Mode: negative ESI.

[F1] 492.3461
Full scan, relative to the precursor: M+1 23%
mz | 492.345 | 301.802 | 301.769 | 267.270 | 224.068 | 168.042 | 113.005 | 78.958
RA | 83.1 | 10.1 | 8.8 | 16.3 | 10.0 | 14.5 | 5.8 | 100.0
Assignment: Tentative composition C25H51NO6P-. This ion alone may not settle the call. RT 2.8 min. Energy setting: 40.

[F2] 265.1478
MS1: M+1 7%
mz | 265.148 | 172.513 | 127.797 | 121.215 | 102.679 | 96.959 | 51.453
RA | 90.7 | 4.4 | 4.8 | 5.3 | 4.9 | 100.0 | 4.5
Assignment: Composition C12H25O4S-; not identified further. This scan alone may not settle the call. RT 2.7 min. Energy setting: 40.

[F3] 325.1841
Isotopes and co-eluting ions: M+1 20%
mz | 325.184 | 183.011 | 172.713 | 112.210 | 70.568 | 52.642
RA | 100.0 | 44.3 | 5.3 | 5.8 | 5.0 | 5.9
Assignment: Tentatively 4-dodecan-2-ylbenzenesulfonic acid, CCCCCCCCCCC(C)c1ccc(S(=O)(=O)O)cc1 or a related isomer (C18H30O3S, [M-H]-). This scan alone may not settle the call. RT 2.7 min. Energy setting: 40.
Structure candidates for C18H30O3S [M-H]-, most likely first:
9% 4-dodecan-3-ylbenzenesulfonic acid, CCCCCCCCCC(CC)c1ccc(S(=O)(=O)O)cc1
7% 4-dodecan-2-ylbenzenesulfonic acid, CCCCCCCCCCC(C)c1ccc(S(=O)(=O)O)cc1
4% 4-dodecan-5-ylbenzenesulfonic acid, CCCCCCCC(CCCC)c1ccc(S(=O)(=O)O)cc1
3% 4-dodecan-4-ylbenzenesulfonic acid, CCCCCCCCC(CCC)c1ccc(S(=O)(=O)O)cc1
3% 4-dodecan-6-ylbenzenesulfonic acid, CCCCCCC(CCCCC)c1ccc(S(=O)(=O)O)cc1
74% none of these
Annotated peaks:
183.011 C8H7O3S-
325.184 precursor

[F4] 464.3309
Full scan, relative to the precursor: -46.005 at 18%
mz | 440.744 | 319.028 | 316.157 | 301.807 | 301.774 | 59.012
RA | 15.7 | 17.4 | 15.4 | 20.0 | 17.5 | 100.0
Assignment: Tentative composition C24H47O8-. What was isolated is the M+1 isotope of that ion. RT 3.2 min. Energy setting: 40.

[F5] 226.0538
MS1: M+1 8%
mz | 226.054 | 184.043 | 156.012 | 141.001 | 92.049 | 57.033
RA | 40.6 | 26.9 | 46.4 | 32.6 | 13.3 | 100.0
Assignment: Composition C10H12NO3S-; not identified further. RT 2.4 min. Energy setting: 40.

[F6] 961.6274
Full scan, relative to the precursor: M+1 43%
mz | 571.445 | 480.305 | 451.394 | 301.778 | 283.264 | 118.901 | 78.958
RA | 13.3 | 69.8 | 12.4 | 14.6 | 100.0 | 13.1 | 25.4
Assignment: A weak lead: LPE 18:0, C23H48NO7P, [2M-H]-. This ion alone may not settle the call. RT 2.6 min. Energy setting: 40.
Annotated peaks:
78.958 O3P-
283.264 C18H35O2-
571.445 C28H64N2O7P-

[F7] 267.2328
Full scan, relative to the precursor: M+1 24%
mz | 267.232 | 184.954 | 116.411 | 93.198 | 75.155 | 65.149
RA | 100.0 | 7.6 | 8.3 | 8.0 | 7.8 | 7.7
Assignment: Tentative composition C17H31O2-. This scan alone may not settle the call. RT 2.5 min. Energy setting: 40.

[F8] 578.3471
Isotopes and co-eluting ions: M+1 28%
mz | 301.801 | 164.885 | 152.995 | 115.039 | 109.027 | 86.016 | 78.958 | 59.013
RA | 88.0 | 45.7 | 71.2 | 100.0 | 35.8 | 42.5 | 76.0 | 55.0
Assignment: Tentative composition C28H53NO9P-. RT 2.8 min. Energy setting: 40.
Structure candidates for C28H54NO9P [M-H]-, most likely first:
11% CCCCCCCC(=O)OC(COC(=O)CCCCCCCCCCCCCCNC(C)=O)COP(=O)(O)O
4% CCCCCCCCC(=O)OC(COC(=O)CCCCCCCCCCCCCNC(C)=O)COP(=O)(O)O
4% CCCCCCCCCCCCC(=O)OC(COC(=O)CCCCCCCCCNC(C)=O)COP(=O)(O)O
3% CCCCCCCCCCCCCC(=O)OC(COC(=O)CCCCCCCCNC(C)=O)COP(=O)(O)O
3% CCCCCCCCCCCCCCC(=O)OC(COC(=O)CCCCCCCNC(C)=O)COP(=O)(O)O
75% none of these
Annotated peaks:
78.958 O3P-
115.039 C5H7O3-
152.995 C3H6O5P-

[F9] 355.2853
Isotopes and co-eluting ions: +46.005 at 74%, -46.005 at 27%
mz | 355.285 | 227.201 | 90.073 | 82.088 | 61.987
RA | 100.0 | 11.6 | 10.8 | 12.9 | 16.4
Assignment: Tentative composition C21H39O4-. This scan alone may not settle the call. RT 1.9 min. Energy setting: 40.

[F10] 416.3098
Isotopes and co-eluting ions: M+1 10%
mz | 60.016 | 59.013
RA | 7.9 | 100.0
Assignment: Tentative composition C23H43O6-. What was isolated is the M+1 isotope of that ion. RT 3.0 min. Energy setting: 40.

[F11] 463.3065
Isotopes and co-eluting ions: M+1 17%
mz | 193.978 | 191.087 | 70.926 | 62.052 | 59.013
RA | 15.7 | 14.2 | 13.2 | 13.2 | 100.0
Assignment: Tentative composition C27H43O6-. This scan alone may not settle the call. RT 2.7 min. Energy setting: 40.

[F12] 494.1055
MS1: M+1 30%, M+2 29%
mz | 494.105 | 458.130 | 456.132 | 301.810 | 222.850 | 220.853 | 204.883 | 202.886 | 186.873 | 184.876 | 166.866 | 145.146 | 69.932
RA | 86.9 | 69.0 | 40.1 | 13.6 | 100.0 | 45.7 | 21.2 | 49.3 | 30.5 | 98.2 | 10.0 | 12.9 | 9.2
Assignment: Reads as inorganic or metal-containing ion. RT 3.1 min. Energy setting: 40.

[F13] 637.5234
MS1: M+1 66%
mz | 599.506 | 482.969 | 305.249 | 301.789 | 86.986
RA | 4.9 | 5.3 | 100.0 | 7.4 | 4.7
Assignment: Tentative composition C39H71O6-. What was isolated is the M+2 isotope of that ion. RT 2.9 min. Energy setting: 40.

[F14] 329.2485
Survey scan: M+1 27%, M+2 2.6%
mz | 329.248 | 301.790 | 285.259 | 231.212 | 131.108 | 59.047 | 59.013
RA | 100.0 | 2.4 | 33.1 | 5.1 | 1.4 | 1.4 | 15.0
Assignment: A weak lead: FA 22:5, C22H34O2, [M-H]-. This scan alone may not settle the call. RT 2.5 min. Energy setting: 40.
Annotated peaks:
131.108 C7H15O2-
231.212 C17H27- (C5H6O2 lost)
285.259 C21H33- (CO2 lost)
329.248 precursor

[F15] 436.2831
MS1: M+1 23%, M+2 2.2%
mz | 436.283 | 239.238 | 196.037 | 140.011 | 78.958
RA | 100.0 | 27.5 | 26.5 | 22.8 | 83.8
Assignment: Composition C21H43NO6P-; not identified further. RT 1.9 min. Energy setting: 40.

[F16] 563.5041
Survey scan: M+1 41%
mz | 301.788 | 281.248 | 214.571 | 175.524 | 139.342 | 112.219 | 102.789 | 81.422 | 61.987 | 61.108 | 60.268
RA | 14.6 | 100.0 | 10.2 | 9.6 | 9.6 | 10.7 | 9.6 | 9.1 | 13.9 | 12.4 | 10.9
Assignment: Composition C36H67O4-; not identified further. This scan alone may not settle the call. RT 3.0 min. Energy setting: 40.
Annotated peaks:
281.248 C18H33O2-

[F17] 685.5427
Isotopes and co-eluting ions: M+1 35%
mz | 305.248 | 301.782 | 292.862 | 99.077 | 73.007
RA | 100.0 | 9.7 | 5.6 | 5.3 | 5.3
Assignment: Tentative composition C43H73O6-. RT 2.9 min. Energy setting: 40.
Annotated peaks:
305.248 C20H33O2-

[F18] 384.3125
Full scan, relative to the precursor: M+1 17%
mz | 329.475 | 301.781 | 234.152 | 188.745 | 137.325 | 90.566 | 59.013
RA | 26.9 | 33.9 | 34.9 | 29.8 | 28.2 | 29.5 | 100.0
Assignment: Tentative composition C22H42NO4-. Some main peaks are unassigned, so the spectrum may be mixed. RT 2.6 min. Energy setting: 40.

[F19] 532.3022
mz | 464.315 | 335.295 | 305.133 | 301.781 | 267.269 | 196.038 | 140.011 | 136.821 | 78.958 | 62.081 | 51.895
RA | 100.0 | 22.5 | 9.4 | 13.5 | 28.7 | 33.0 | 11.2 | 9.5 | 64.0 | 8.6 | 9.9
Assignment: Tentative composition C24H48NNaO8P-. This ion alone may not settle the call. RT 2.9 min. Energy setting: 40.
Annotated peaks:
267.269 C18H35O-
335.295 C22H39O2-
464.315 C23H47NO6P- (CHNaO2 lost)

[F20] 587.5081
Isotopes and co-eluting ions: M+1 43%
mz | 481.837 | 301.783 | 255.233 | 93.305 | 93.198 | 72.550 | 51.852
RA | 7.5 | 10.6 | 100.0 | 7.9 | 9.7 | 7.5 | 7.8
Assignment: Tentative composition C35H69O6-. What was isolated is the M+2 isotope of that ion. RT 2.8 min. Energy setting: 40.

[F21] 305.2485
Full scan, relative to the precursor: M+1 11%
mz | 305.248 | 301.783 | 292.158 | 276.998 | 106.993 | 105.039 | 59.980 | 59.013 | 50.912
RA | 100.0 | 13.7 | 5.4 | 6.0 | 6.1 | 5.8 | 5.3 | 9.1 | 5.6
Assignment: Tentative composition C20H33O2-. This scan alone may not settle the call. RT 2.0 min. Energy setting: 40.

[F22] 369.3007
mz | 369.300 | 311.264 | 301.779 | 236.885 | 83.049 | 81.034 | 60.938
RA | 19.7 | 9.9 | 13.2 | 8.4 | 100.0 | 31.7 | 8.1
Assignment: Composition C22H41O4-; not identified further. This scan alone may not settle the call. The spectrum may be mixed. RT 3.4 min. Energy setting: 40.

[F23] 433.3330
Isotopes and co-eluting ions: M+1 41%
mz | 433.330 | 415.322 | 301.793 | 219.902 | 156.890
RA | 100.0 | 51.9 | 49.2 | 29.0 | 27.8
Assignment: Composition C27H45O4-; not identified further. RT 2.6 min. Energy setting: 40.

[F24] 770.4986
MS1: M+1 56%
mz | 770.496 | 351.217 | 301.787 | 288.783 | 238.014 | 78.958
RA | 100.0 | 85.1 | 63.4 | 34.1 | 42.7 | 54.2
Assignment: Tentative composition C41H73NO10P-. This scan alone may not settle the call. RT 3.4 min. Energy setting: 40.

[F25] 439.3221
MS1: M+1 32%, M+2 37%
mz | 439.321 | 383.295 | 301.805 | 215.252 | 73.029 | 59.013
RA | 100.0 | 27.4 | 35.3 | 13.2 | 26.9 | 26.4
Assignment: Tentative composition C29H43O3-. RT 3.3 min. Energy setting: 40.

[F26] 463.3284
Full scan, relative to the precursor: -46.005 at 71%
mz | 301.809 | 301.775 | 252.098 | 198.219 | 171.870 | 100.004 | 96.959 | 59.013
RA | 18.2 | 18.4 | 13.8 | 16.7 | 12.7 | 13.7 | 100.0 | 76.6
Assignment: Tentative composition C24H47O8-. This scan alone may not settle the call. Some main peaks are unassigned, so the spectrum may be mixed. RT 2.9 min. Energy setting: 40.

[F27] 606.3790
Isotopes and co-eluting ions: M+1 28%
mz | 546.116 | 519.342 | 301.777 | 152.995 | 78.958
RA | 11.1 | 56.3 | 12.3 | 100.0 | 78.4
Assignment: [M-H]- of LPS 24:1, C30H58NO9P. RT 3.2 min. Energy setting: 40.

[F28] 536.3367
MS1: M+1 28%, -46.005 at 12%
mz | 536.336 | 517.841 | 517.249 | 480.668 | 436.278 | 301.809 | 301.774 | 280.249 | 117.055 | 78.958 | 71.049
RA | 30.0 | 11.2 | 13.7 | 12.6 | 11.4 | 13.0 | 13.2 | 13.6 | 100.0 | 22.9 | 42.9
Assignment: Tentative composition C26H51NO8P-. RT 2.0 min. Energy setting: 40.

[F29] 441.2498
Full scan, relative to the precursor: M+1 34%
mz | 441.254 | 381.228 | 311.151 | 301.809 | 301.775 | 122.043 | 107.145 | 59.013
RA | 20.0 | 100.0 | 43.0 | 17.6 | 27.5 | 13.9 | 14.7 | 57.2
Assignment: Tentative composition C23H37O8-. This ion alone may not settle the call. RT 3.3 min. Energy setting: 40.

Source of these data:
Organism: Homo sapiens; Rickettsia parkeri
Mass spectrometer: Thermo Q Exactive HF hybrid Orbitrap
Time: 4 days
Strain: A549
Treatment: Rickettsia parkeri infection
Material: A549 cells
Data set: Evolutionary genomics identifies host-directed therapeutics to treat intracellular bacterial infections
